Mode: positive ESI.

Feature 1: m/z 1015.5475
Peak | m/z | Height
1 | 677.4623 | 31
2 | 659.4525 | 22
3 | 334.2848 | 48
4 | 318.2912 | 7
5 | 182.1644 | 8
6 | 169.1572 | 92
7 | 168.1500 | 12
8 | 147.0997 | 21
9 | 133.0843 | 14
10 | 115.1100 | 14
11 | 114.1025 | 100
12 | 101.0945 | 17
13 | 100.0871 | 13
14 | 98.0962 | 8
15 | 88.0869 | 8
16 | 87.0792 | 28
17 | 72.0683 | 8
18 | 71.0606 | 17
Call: Small ions: 114.1025 C5H12N3+, 100.0871 C4H10N3+, 98.0962 C6H12N+, 88.0869 C3H10N3+, 71.0606 C3H7N2+. No confident formula. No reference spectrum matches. RT 5.6 min.

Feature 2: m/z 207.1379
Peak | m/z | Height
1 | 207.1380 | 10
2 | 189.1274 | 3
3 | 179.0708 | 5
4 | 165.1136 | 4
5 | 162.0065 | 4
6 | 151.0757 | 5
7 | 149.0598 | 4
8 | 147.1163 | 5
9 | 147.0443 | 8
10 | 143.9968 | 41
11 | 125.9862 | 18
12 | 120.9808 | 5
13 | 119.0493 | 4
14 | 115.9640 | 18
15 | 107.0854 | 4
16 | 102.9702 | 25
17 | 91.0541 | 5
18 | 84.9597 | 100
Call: Ion formula C13H19O2+; adduct and structure open. A better scan would help confirm this. Some main peaks are unassigned, so the spectrum may be mixed. RT 5.7 min.

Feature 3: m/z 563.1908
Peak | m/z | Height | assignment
1 | 394.8962 | 5 | 
2 | 371.1116 | 6 | C20H19O7+
3 | 245.0805 | 41 | C14H13O4+
4 | 207.0674 | 5 | 
5 | 205.8408 | 4 | 
6 | 191.0704 | 16 | C11H11O3+
7 | 189.0917 | 7 | C12H13O2+
8 | 181.0496 | 19 | C9H9O4+
9 | 167.0702 | 6 | C9H11O3+
10 | 147.0441 | 100 | C9H7O2+
11 | 119.0491 | 6 | C8H7O+
12 | 73.9267 | 4 | 
13 | 52.0575 | 3 | 
Call: Tentative composition C31H31O10+. RT 5.7 min.

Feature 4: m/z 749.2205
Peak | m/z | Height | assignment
1 | 393.0948 | 44 | C20H18NaO7+
2 | 378.1073 | 12 | C20H19NaO6+•
3 | 371.1122 | 21 | C20H19O7+
4 | 365.0986 | 4 | C19H18NaO6+
5 | 294.0850 | 4 | 
6 | 233.0806 | 3 | 
7 | 230.0546 | 16 | C11H11NaO4+•
8 | 215.0677 | 100 | C11H12NaO3+
9 | 193.0861 | 10 | C11H13O3+
10 | 191.0699 | 9 | C11H11O3+
11 | 186.0286 | 8 | 
12 | 185.0571 | 16 | C10H10NaO2+
13 | 184.0495 | 29 | C10H9NaO2+•
14 | 181.0490 | 9 | C9H9O4+
15 | 179.0701 | 15 | C10H11O3+
16 | 161.0598 | 18 | C10H9O2+
17 | 149.0598 | 4 | C9H9O2+
18 | 147.0439 | 70 | C9H7O2+
Call: C40H38NaO13+; most likely C40H38O13 as [M+Na]+. No structure assigned. RT 5.7 min.

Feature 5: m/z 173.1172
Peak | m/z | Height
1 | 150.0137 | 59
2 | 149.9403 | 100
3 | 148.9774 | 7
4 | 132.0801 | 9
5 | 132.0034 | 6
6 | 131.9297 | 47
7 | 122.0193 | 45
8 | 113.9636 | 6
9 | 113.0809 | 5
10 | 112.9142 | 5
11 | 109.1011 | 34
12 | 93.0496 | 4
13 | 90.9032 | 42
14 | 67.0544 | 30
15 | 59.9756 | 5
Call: C9H17O3+; most likely C9H16O3 as [M+H]+. No structure assigned. Some main peaks are unassigned, so the spectrum may be mixed. RT 5.8 min.

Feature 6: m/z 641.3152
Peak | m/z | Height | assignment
1 | 641.3154 | 100 | C31H46N4NaO9+ precursor
2 | 556.2645 | 5 | 
3 | 468.2092 | 4 | C23H31N3NaO6+
4 | 369.1765 | 8 | C16H25N4O6+
5 | 324.1402 | 20 | C11H22N3O8+
6 | 280.1301 | 28 | C16H19NNaO2+
7 | 258.1501 | 4 | 
8 | 257.1584 | 4 | C9H22N4NaO3+
9 | 230.1534 | 6 | C15H20NO+
10 | 210.0739 | 5 | C8H13NNaO4+
11 | 177.8251 | 4 | 
12 | 134.0959 | 13 | C9H12N+
13 | 97.1228 | 4 | 
Call: C31H46N4NaO9+; most likely C31H46N4O9 as [M+Na]+. No structure assigned. RT 5.9 min.
Possible structures for C31H46N4O9 [M+Na]+ (probability): Guangomide A, CC(C)CC1OC(=O)C(C)N=C(O)C(C(C)(C)O)OC(=O)C(C)N(C)C(=O)C(C)N=C(O)C(Cc2ccccc2)N(C)C1=O, p=16%; CC(C)CC1OC(=O)C(C)NC(=O)C(C(C)CO)OC(=O)C(C)N(C)C(=O)C(C)NC(=O)C(Cc2ccccc2)N(C)C1=O (in silico), p=8%; CC(C)CC1OC(=O)C(CO)NC(=O)C(C(C)C)OC(=O)C(C)N(C)C(=O)C(C)NC(=O)C(Cc2ccccc2)N(C)C1=O (in silico), p=3%; not listed, p=73%

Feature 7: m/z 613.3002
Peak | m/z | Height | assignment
1 | 177.0548 | 36 | C10H9O3+
2 | 177.0181 | 100 | C9H5O4+
3 | 153.0181 | 33 | C7H5O4+
4 | 151.0388 | 55 | C8H7O3+
5 | 149.0235 | 39 | C8H5O3+
6 | 145.1011 | 41 | C11H13+
7 | 145.0646 | 35 | C10H9O+
8 | 131.0854 | 33 | C10H11+
9 | 121.0283 | 53 | C7H5O2+
10 | 119.0853 | 44 | C9H11+
11 | 111.0076 | 34 | C5H3O3+
12 | 109.0284 | 49 | C6H5O2+
13 | 107.0490 | 53 | C7H7O+
14 | 105.0699 | 45 | C8H9+
15 | 97.1011 | 52 | C7H13+
16 | 93.0698 | 41 | C7H9+
17 | 69.0701 | 59 | C5H9+
18 | 57.0704 | 46 | C4H9+
Call: Tentative composition C34H45O10+. RT 5.9 min.

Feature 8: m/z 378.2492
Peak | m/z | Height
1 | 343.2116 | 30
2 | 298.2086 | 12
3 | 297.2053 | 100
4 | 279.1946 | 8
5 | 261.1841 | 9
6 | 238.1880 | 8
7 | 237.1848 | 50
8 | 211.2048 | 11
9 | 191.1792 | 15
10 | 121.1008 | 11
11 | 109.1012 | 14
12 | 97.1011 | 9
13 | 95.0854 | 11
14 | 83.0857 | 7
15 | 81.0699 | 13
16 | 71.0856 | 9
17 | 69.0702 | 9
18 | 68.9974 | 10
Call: Neutral losses: H2O + NH3 to 343.2116. Small ions: 121.1008 C9H13+, 109.1012 C8H13+, 97.1011 C7H13+, 95.0854 C7H11+, 83.0857 C6H11+, 81.0699 C6H9+, 71.0856 C5H11+, 69.0702 C5H9+. Formula candidates: C18H36NO7+ (92% of fragment height). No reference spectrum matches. RT 5.9 min.

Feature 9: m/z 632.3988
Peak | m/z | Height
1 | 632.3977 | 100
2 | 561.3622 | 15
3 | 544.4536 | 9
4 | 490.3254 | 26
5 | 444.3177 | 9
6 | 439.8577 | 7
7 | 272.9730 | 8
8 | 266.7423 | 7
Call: Tentative composition C31H55N5NaO7+. RT 5.9 min.

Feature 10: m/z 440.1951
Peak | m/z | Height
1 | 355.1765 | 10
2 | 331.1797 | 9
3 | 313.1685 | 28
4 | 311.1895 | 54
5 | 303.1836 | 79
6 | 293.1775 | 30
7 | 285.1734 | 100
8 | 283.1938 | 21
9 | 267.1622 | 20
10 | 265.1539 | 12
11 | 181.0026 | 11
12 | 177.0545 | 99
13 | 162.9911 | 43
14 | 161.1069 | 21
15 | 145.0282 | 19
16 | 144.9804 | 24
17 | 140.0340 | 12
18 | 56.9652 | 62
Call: Small ions: 161.1069 C10H13N2+, 140.0340 C6H6NO3+. No confident formula. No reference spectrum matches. RT 5.9 min.

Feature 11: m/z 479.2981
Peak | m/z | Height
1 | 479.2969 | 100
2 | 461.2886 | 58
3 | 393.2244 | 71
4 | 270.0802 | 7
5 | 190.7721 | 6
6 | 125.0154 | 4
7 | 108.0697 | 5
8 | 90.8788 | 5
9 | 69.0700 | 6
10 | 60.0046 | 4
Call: Neutral losses: H2O to 461.2886. Small ions: 69.0700 C5H9+. No confident formula. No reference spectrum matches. RT 6.0 min.

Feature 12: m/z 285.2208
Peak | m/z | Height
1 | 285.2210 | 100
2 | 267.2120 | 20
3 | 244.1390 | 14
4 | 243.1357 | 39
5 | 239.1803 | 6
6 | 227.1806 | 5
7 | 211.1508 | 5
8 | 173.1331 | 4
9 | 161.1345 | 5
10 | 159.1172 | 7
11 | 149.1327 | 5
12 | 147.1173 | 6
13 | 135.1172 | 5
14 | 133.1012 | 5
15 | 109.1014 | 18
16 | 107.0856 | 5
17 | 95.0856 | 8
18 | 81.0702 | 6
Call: Ion formula C20H29O+; adduct and structure open. RT 6.1 min.

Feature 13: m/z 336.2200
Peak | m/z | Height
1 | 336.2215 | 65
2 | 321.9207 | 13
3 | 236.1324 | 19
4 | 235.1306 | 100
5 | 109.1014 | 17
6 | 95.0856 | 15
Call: Small ions: 109.1014 C8H13+, 95.0856 C7H11+. No confident formula. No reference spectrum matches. RT 6.2 min.

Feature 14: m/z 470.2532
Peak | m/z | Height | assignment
1 | 452.2433 | 8 | C27H34NO5+ loss of H2O
2 | 434.2303 | 50 | 
3 | 334.6626 | 6 | 
4 | 276.0870 | 29 | C14H14NO5+
5 | 266.0666 | 14 | C12H12NO6+
6 | 248.0542 | 48 | C12H10NO5+
7 | 234.0757 | 8 | C12H12NO4+
8 | 230.0814 | 10 | C13H12NO3+
9 | 216.0651 | 26 | C12H10NO3+
10 | 202.0493 | 37 | C11H8NO3+
11 | 189.1644 | 7 | C14H21+
12 | 188.0700 | 32 | C11H10NO2+
13 | 187.1488 | 9 | C14H19+
14 | 173.1324 | 100 | C13H17+
15 | 134.0600 | 25 | C8H8NO+
16 | 90.8848 | 6 | 
17 | 89.0977 | 6 | 
Call: C27H36NO6+; most likely C27H35NO6 as [M+H]+. No structure assigned. RT 6.2 min.

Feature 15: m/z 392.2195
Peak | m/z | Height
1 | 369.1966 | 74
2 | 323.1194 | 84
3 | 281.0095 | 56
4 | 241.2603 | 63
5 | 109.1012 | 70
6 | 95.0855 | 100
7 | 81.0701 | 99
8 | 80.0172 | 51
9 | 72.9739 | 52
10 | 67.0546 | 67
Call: Ion formula C20H35KNO4+; adduct and structure open. Another ion of the same compound would help confirm this. RT 6.2 min.

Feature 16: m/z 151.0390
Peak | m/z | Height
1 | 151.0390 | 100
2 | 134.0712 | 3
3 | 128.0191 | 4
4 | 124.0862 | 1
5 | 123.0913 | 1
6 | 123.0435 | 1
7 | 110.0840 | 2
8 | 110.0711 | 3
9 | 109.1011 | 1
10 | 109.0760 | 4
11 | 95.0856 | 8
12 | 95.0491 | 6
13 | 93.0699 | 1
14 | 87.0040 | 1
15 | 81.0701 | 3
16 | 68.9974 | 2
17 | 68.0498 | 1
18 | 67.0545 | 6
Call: Tentative composition C8H7O3+. RT 6.4 min.

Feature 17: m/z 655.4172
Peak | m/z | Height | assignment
1 | 655.4159 | 7 | C35H55N6O6+ precursor
2 | 544.3476 | 11 | C29H46N5O5+
3 | 346.2131 | 10 | C19H28N3O3+
4 | 312.2277 | 6 | C16H30N3O3+
5 | 247.1432 | 6 | C14H19N2O2+
6 | 239.1747 | 6 | C13H23N2O2+
7 | 233.1286 | 16 | C13H17N2O2+
8 | 231.1127 | 42 | C13H15N2O2+
9 | 203.1176 | 48 | C12H15N2O+
10 | 199.1441 | 32 | C10H19N2O2+
11 | 171.1487 | 12 | C9H19N2O+
12 | 156.1019 | 74 | C8H14NO2+
13 | 128.1069 | 92 | C7H14NO+
14 | 120.0442 | 48 | C7H6NO+
15 | 100.1120 | 100 | C6H14N+
16 | 86.0965 | 26 | C5H12N+
17 | 84.0809 | 56 | C5H10N+
18 | 72.0445 | 10 | C3H6NO+
Call: [M+H]+ of C35H54N6O6; a weak lead is CCC(C)C1NC(=O)C(CC(C)C)NC(=O)C(C)NC(=O)C(CC(C)C)N(C)C(=O)C2CCCCN2C(=O)c2ccccc2NC1=O or something close to it. RT 6.4 min.
Possible structures for C35H54N6O6 [M+H]+ (probability): CCC(C)C1NC(=O)C(CC(C)C)NC(=O)C(C)NC(=O)C(CC(C)C)N(C)C(=O)C2CCCCN2C(=O)c2ccccc2NC1=O, p=41%; not listed, p=59%

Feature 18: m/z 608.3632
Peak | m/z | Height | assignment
1 | 524.9827 | 7 | 
2 | 291.0708 | 13 | C11H15O9+
3 | 273.0604 | 51 | C11H13O8+
4 | 231.0502 | 31 | C9H11O7+
5 | 187.0599 | 14 | C8H11O5+
6 | 133.1085 | 6 | 
7 | 127.0387 | 100 | C6H7O3+
8 | 109.0282 | 13 | C6H5O2+
9 | 85.0284 | 22 | C4H5O2+
10 | 81.0335 | 11 | C5H5O+
Call: C29H54NO12+; most likely C29H50O12 as [M+NH4]+. No structure assigned. RT 6.5 min.

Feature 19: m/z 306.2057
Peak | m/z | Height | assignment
1 | 306.2068 | 100 | C18H28NO3+ precursor
2 | 288.9842 | 8 | 
3 | 189.0076 | 12 | 
4 | 168.0653 | 9 | C8H10NO3+
5 | 154.0502 | 53 | C7H8NO3+
6 | 93.0702 | 7 | C7H9+
7 | 83.0859 | 9 | C6H11+
8 | 82.9560 | 8 | 
9 | 53.9008 | 6 | 
Call: C18H28NO3+; most likely C18H27NO3 as [M+H]+. No structure assigned. RT 6.6 min.
Possible structures for C18H27NO3 [M+H]+ (probability): C=CC1(C)CC(C)CC(C)C1c1c(OC)ccn(OC)c1=O, p=22%; C=CC1(C)CC(C)CC(C)C1c1c(OC)n(OC)ccc1=O, p=7%; not listed, p=71%

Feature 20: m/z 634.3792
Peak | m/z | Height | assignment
1 | 291.0714 | 14 | C11H15O9+
2 | 273.0602 | 42 | C11H13O8+
3 | 255.0484 | 8 | 
4 | 231.0500 | 28 | C9H11O7+
5 | 213.0396 | 9 | C9H9O6+
6 | 187.0600 | 11 | C8H11O5+
7 | 145.0493 | 5 | C6H9O4+
8 | 128.0425 | 2 | 
9 | 127.0389 | 100 | C6H7O3+
10 | 109.0284 | 25 | C6H5O2+
11 | 99.0439 | 9 | C5H7O2+
12 | 97.0284 | 6 | C5H5O2+
13 | 87.0078 | 2 | 
14 | 85.0285 | 29 | C4H5O2+
15 | 81.0336 | 21 | C5H5O+
16 | 69.0338 | 6 | C4H5O+
Call: Tentative composition C31H56NO12+. RT 6.7 min.

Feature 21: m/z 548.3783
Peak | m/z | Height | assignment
1 | 508.5013 | 5 | 
2 | 457.3250 | 5 | 
3 | 442.4207 | 5 | 
4 | 368.2184 | 5 | 
5 | 325.3806 | 5 | 
6 | 291.2676 | 18 | C20H35O+
7 | 273.2588 | 6 | 
8 | 205.0707 | 17 | C8H13O6+
9 | 187.0601 | 41 | C8H11O5+
10 | 145.0495 | 100 | C6H9O4+
11 | 127.0396 | 20 | C6H7O3+
12 | 111.1172 | 6 | C8H15+
13 | 109.0284 | 35 | C6H5O2+
14 | 97.1016 | 9 | C7H13+
15 | 97.0285 | 9 | C5H5O2+
16 | 95.0853 | 6 | C7H11+
17 | 85.0285 | 73 | C4H5O2+
18 | 81.0339 | 6 | C5H5O+
Call: Tentative composition C28H54NO9+. RT 6.7 min.

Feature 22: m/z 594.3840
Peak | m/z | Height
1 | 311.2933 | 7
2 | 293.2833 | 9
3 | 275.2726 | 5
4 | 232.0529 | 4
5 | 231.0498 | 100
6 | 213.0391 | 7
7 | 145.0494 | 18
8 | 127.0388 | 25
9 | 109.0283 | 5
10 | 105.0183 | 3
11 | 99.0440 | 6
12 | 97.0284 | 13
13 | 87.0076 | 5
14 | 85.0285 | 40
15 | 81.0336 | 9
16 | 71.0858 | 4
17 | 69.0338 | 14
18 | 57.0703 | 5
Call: Small ions: 145.0494 C6H9O4+, 127.0388 C6H7O3+, 109.0283 C6H5O2+, 99.0440 C5H7O2+, 97.0284 C5H5O2+, 85.0285 C4H5O2+, 81.0336 C5H5O+, 69.0338 C4H5O+, 57.0703 C4H9+. No confident formula. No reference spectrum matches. RT 6.7 min.

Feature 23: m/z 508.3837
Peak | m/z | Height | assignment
1 | 311.2938 | 86 | C20H39O2+
2 | 293.2833 | 100 | 
3 | 275.2727 | 54 | C20H35+
4 | 163.1481 | 23 | C12H19+
5 | 153.1272 | 20 | C10H17O+
6 | 149.1324 | 28 | C11H17+
7 | 135.1168 | 29 | C10H15+
8 | 121.1010 | 25 | C9H13+
9 | 109.1012 | 20 | C8H13+
10 | 97.1011 | 28 | C7H13+
11 | 95.0855 | 25 | C7H11+
12 | 85.1012 | 38 | C6H13+
13 | 85.0284 | 41 | C4H5O2+
14 | 83.0856 | 29 | C6H11+
15 | 81.0700 | 25 | C6H9+
16 | 71.0858 | 48 | C5H11+
17 | 69.0701 | 24 | C5H9+
18 | 57.0703 | 48 | C4H9+
Call: Tentative composition C26H54NO8+. The call may need more than this one scan. RT 6.7 min.
Possible structures for C26H50O8 [M+NH4]+ (probability): CCCCC(CC)C(=O)OCCOCCOCCOCCOCCOC(=O)C(CC)CCCC, p=25%; not listed, p=75%

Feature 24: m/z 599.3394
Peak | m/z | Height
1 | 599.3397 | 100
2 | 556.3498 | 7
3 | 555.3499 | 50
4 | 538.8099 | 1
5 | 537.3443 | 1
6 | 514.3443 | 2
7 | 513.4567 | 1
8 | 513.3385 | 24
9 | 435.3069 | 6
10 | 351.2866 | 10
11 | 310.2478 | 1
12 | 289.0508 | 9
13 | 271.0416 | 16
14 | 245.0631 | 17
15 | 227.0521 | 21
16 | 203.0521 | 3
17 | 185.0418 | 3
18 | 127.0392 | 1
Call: Neutral losses: CO2 to 555.3499, C3H2O3 to 513.3385. No confident formula. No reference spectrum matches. RT 6.7 min.

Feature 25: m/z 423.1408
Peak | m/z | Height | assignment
1 | 423.1406 | 11 | C22H24NaO7+ precursor
2 | 363.1204 | 100 | C20H20NaO5+ loss of C2H4O2
3 | 295.0553 | 26 | 
4 | 294.0491 | 49 | C15H11NaO5+•
5 | 271.8537 | 7 | 
6 | 205.1121 | 7 | 
7 | 120.0418 | 6 | 
Call: Tentative composition C22H24NaO7+. RT 6.7 min.

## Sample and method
Source given for the study: C57BL/6N
Acquired on: Q Exactive
Preparation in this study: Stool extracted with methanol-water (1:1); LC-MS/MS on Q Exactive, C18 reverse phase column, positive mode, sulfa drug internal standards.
Latitude and longitude as deposited: 42.06 N, 87.67 W
Material: rodent bedding
Method: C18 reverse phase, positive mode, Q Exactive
Extract: methanol-water (1:1)
Time: necropsy
Project: ONR Primary - Stool
Repository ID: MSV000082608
